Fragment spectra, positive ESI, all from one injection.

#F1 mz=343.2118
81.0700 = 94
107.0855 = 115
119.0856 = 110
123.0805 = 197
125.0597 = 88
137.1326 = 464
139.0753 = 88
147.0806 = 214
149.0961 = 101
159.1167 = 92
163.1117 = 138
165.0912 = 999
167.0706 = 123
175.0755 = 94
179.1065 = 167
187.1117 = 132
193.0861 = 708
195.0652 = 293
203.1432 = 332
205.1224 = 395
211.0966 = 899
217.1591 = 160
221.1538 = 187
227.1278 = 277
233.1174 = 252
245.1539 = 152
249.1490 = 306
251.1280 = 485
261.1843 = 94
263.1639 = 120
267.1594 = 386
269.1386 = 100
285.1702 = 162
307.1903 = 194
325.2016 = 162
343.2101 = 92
Likely formula C18H30O6 ([M+H]+, ion C18H31O6+). Estimated probability 0.80. It comes off at 355 s.
Fragment ions: 81.0700: C6H9+; 107.0855: C8H11+; 119.0856: C9H11+; 123.0805: C8H11O+; 125.0597: C7H9O2+; 137.1326: C10H17+; 139.0753: C8H11O2+; 147.0806: C10H11O+; 149.0961: C10H13O+; 159.1167: C12H15+; 163.1117: C11H15O+; 165.0912: C10H13O2+; 167.0706: C9H11O3+; 175.0755: C11H11O2+; 179.1065: C11H15O2+; 187.1117: C13H15O+; 211.0966: C11H15O4+; 217.1591: C15H21O+; 221.1538: C14H21O2+; 227.1278: C12H19O4+; 245.1539: C16H21O2+ (C2H10O4 lost); 249.1490: C15H21O3+ (C3H10O3 lost); 261.1843: C17H25O2+ (CH6O4 lost); 263.1639: C16H23O3+ (C2H8O3 lost); 267.1594: C15H23O4+ (C3H8O2 lost); 269.1386: C14H21O5+ (C4H10O lost); 285.1702: C15H25O5+ (C3H6O lost); 307.1903: C18H27O4+ (2 H2O lost); 325.2016: C18H29O5+ (H2O lost); 343.2101: precursor

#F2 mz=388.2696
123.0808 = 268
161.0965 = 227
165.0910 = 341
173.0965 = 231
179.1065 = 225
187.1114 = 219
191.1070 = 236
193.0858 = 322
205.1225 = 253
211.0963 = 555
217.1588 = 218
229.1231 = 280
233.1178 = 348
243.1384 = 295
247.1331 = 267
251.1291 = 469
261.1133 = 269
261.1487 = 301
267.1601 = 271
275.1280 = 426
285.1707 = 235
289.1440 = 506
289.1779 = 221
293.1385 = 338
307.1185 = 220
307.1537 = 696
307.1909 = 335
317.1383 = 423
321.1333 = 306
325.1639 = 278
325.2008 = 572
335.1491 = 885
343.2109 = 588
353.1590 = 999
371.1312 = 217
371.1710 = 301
Ion formula probably C20H38NO6+. This scan alone may not settle the call. It comes off at 356 s.

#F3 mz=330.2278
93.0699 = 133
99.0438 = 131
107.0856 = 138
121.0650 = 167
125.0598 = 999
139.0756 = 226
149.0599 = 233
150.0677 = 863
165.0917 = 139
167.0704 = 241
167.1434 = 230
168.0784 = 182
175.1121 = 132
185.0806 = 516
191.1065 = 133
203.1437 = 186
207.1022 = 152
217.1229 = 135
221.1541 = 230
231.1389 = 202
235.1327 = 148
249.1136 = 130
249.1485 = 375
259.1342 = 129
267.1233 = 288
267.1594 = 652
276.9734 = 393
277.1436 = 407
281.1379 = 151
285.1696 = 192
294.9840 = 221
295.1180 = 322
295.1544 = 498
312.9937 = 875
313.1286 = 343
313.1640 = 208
Losses from the precursor: C2H7N to 285.1696. Low-mass fragments fit 167.1434 C11H19O+, 139.0756 C8H11O2+, 125.0598 C7H9O2+, 121.0650 C8H9O+, 107.0856 C8H11+, 99.0438 C5H7O2+, 93.0699 C7H9+. Formula: undetermined. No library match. It comes off at 358 s.

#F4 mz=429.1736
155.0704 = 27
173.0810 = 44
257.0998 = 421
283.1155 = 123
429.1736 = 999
Tentatively O=C(O)CCCCC(=O)OCCOCCOCCOC(=O)CCCCC(=O)O or a related isomer (C18H30O10, [M+Na]+). Class: Carboxylic acids and derivatives. Estimated probability 0.51. It comes off at 357 s.
Fragment ions: 155.0704: C8H11O3+; 173.0810: C8H13O4+; 257.0998: C10H18NaO6+; 283.1155: C12H20NaO6+; 429.1736: precursor
Candidates for C18H30O10 [M+Na]+, with the chance of each: 0.38 O=C(O)CCCCC(=O)OCCOCCOCCOC(=O)CCCCC(=O)O; 0.62 other

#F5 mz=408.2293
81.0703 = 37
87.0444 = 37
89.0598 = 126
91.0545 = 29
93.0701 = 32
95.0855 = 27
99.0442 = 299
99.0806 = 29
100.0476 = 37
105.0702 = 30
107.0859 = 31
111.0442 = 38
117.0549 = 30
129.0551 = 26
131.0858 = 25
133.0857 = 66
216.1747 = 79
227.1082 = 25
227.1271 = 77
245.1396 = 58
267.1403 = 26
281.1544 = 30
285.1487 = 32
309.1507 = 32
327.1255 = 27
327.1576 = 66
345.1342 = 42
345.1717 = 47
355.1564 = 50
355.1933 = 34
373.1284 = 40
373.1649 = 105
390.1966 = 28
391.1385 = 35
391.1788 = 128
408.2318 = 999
Low-mass fragments fit 133.0857 C6H13O3+, 131.0858 C10H11+, 129.0551 C6H9O3+, 117.0549 C5H9O3+, 111.0442 C6H7O2+, 107.0859 C8H11+, 105.0702 C8H9+, 99.0806 C6H11O+, 99.0442 C5H7O2+, 95.0855 C7H11+, 93.0701 C7H9+, 91.0545 C7H7+, 89.0598 C4H9O2+, 87.0444 C4H7O2+, 81.0703 C6H9+. Formula: undetermined. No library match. It comes off at 369 s.

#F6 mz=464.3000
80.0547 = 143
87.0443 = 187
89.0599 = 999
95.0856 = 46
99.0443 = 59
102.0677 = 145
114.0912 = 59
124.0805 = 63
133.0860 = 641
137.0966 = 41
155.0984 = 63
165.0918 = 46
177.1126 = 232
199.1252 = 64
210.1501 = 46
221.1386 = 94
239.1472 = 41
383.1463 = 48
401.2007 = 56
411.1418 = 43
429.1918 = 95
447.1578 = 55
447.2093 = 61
Low-mass fragments fit 133.0860 C6H13O3+, 114.0912 C6H12NO+, 99.0443 C5H7O2+, 89.0599 C4H9O2+, 87.0443 C4H7O2+. Candidate ion formulas, none certain: C26H42NO6+ 0.12. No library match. It comes off at 368 s.

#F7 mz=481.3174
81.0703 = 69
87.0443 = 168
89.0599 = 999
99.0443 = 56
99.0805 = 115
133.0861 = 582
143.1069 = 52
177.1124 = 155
Low-mass fragments fit 143.1069 C8H15O2+, 133.0861 C6H13O3+, 99.0805 C6H11O+, 99.0443 C5H7O2+, 89.0599 C4H9O2+, 87.0443 C4H7O2+, 81.0703 C6H9+. Candidate ion formulas, none certain: C27H45O7+ 0.39. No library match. It comes off at 371 s.

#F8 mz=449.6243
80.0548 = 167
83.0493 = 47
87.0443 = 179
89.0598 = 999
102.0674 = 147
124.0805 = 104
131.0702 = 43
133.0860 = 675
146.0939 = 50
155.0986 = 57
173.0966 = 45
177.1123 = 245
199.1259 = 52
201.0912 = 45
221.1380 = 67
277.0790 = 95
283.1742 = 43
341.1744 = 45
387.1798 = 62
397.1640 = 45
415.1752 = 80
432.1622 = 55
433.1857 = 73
Low-mass fragments fit 133.0860 C6H13O3+, 89.0598 C4H9O2+, 87.0443 C4H7O2+. Formula: undetermined. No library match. It comes off at 364 s.

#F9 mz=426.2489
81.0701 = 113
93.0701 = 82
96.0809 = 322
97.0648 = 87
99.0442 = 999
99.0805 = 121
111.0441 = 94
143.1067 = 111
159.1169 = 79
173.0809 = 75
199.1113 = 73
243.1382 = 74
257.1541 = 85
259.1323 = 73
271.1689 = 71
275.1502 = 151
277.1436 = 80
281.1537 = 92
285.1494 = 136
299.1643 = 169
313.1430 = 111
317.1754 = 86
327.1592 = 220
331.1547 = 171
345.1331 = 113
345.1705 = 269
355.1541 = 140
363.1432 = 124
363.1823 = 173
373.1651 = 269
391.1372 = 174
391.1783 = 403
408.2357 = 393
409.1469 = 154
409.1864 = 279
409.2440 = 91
Ion formula probably C22H36NO7+. This scan alone may not settle the call. Estimated probability 0.74. It comes off at 372 s.
Fragment ions: 81.0701: C6H9+; 93.0701: C7H9+; 96.0809: C6H10N+; 97.0648: C6H9O+; 99.0442: C5H7O2+; 99.0805: C6H11O+; 111.0441: C6H7O2+; 143.1067: C8H15O2+; 159.1169: C12H15+; 173.0809: C8H13O4+; 199.1113: C14H15O+; 275.1502: C13H23O6+; 277.1436: C16H21O4+; 281.1537: C19H21O2+; 299.1643: C19H23O3+; 313.1430: C19H21O4+; 317.1754: C19H25O4+; 327.1592: C20H23O4+ (C2H13NO3 lost); 331.1547: C19H23O5+ (C3H13NO2 lost); 345.1705: C20H25O5+ (C2H11NO2 lost)

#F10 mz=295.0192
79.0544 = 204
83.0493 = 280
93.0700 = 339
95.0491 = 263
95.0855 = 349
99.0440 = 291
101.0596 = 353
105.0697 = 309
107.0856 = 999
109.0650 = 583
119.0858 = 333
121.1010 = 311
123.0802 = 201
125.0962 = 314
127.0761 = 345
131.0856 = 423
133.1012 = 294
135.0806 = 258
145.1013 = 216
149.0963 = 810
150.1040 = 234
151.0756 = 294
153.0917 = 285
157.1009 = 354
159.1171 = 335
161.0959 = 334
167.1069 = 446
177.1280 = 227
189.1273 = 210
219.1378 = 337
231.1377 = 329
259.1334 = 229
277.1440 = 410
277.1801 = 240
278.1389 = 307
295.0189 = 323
Low-mass fragments fit 93.0700 C7H9+, 83.0493 C5H7O+, 79.0544 C6H7+. Formula: undetermined. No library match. It comes off at 379 s.

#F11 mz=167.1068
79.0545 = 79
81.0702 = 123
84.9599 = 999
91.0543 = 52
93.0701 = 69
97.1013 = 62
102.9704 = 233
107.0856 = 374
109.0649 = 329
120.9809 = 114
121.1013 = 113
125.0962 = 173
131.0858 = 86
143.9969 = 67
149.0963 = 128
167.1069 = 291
Likely formula C10H14O2 ([M+H]+, ion C10H15O2+). It comes off at 363 s.

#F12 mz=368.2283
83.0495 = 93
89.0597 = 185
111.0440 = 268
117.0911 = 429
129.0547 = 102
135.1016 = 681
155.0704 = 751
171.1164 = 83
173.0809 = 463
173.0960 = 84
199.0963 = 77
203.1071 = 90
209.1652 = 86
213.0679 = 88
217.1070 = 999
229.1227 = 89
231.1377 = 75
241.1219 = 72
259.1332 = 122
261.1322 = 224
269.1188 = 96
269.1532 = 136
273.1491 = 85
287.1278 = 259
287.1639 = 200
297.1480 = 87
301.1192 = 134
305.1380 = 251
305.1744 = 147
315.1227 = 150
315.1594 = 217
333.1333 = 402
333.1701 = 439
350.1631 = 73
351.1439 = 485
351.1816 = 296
Composition C16H34NO8+; not identified further. This ion alone may not settle the call. Some main peaks are unassigned, so the spectrum may be mixed. It comes off at 355 s.

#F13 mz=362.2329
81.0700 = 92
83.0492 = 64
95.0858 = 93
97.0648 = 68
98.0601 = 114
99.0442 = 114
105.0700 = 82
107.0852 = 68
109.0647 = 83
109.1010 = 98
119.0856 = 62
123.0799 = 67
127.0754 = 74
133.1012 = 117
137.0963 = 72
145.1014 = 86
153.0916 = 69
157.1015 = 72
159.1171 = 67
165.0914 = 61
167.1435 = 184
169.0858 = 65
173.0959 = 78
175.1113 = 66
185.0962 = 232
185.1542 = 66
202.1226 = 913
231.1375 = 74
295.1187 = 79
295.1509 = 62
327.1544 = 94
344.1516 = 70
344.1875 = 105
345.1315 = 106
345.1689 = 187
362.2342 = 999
Composition C21H32NO4+; not identified further. This scan alone may not settle the call. Estimated probability 0.93. It comes off at 375 s.
Fragment ions: 81.0700: C6H9+; 83.0492: C5H7O+; 95.0858: C7H11+; 97.0648: C6H9O+; 98.0601: C5H8NO+; 99.0442: C5H7O2+; 105.0700: C8H9+; 107.0852: C8H11+; 109.0647: C7H9O+; 109.1010: C8H13+; 119.0856: C9H11+; 123.0799: C8H11O+; 127.0754: C7H11O2+; 133.1012: C10H13+; 137.0963: C9H13O+; 145.1014: C11H13+; 153.0916: C9H13O2+; 157.1015: C12H13+; 159.1171: C12H15+; 165.0914: C10H13O2+; 167.1435: C11H19O+; 169.0858: C9H13O3+; 173.0959: C12H13O+; 175.1113: C12H15O+; 185.0962: C13H13O+; 185.1542: C11H21O2+; 202.1226: C13H16NO+; 231.1375: C15H19O2+; 362.2342: precursor
Candidates for C21H31NO4 [M+H]+, with the chance of each: 0.11 CC12CCC3C(CC(=O)C4CC(OC(=O)CN)CCC43C)C1CCC2=O; 0.89 other

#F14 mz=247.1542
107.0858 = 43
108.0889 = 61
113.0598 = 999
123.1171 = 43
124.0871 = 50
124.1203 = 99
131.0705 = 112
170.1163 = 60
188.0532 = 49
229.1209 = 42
Likely formula C12H22O5 ([M+H]+, ion C12H23O5+). Estimated probability 0.79. It comes off at 367 s.
Fragment ions: 107.0858: C8H11+; 113.0598: C6H9O2+; 123.1171: C9H15+; 131.0705: C6H11O3+

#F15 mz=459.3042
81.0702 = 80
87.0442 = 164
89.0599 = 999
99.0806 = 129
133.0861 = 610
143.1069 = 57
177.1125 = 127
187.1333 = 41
Low-mass fragments fit 143.1069 C8H15O2+, 133.0861 C6H13O3+, 99.0806 C6H11O+, 89.0599 C4H9O2+, 87.0442 C4H7O2+, 81.0702 C6H9+. Formula: undetermined. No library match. It comes off at 367 s.

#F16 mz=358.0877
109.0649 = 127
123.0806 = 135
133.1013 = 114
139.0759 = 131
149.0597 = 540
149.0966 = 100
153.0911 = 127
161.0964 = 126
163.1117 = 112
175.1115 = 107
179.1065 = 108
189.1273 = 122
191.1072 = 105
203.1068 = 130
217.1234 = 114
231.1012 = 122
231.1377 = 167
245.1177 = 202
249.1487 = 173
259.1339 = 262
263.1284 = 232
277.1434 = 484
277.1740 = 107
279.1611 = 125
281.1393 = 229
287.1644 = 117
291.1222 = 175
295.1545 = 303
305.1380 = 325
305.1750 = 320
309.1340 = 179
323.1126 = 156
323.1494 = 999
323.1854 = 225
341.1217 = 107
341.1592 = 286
Low-mass fragments fit 163.1117 C11H15O+, 149.0966 C10H13O+, 139.0759 C8H11O2+, 133.1013 C10H13+, 123.0806 C8H11O+, 109.0649 C7H9O+. Formula: undetermined. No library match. It comes off at 368 s.

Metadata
Source given for the study: environmental samples
Mass spectrometer: Q Exactive
Setting: coral reef
Material: reef water dissolved organic matter
Dataset: Moorea2021 Diel PearlJam Recharge
Keywords: Coral reefs, DOM
